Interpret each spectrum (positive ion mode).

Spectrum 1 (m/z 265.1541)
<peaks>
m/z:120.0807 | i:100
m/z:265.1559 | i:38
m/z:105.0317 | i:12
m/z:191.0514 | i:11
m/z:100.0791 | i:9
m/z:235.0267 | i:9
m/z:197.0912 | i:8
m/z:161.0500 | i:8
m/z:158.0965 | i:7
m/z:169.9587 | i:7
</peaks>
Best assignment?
Likely formula C14H20N2O3 ([M+H]+, ion C14H21N2O3+). A better scan would help confirm this. Retention 1.4 min.
Assigned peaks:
- m/z 120.0807 C8H10N+
- m/z 158.0965 C11H12N+
- m/z 197.0912 C9H13N2O3+
- m/z 265.1559 C14H21N2O3+ precursor
Candidates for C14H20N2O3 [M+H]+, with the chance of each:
- Phenylalanylvaline, CC(C)C(NC(=O)C(N)Cc1ccccc1)C(=O)O: 17%
- not listed: 83%

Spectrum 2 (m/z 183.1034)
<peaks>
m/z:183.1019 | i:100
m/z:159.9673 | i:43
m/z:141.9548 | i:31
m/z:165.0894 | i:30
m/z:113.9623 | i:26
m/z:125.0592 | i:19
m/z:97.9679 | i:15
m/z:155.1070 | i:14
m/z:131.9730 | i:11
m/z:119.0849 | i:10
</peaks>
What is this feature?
Reads as inorganic or metal-containing ion. A better scan would help confirm this. Retention 1.4 min.

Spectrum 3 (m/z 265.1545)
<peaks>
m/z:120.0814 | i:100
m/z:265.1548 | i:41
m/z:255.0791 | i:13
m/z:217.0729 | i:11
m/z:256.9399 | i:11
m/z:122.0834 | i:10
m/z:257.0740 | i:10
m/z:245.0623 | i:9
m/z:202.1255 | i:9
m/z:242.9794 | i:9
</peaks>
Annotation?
[M+H]+ of C14H20N2O3; a weak lead is Phenylalanylvaline, CC(C)C(NC(=O)C(N)Cc1ccccc1)C(=O)O or something close to it. Retention 1.4 min.
Assigned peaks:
- m/z 120.0814 C8H10N+
- m/z 265.1548 C14H21N2O3+ precursor
Candidates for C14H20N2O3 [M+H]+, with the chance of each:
- Phenylalanylvaline, CC(C)C(NC(=O)C(N)Cc1ccccc1)C(=O)O: 36%
- not listed: 64%

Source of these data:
Source: Homo sapiens
Instrument: maXis
Material: feces
Title: Danone fermentation study
Keywords: fecal, fermentation, fermented foods
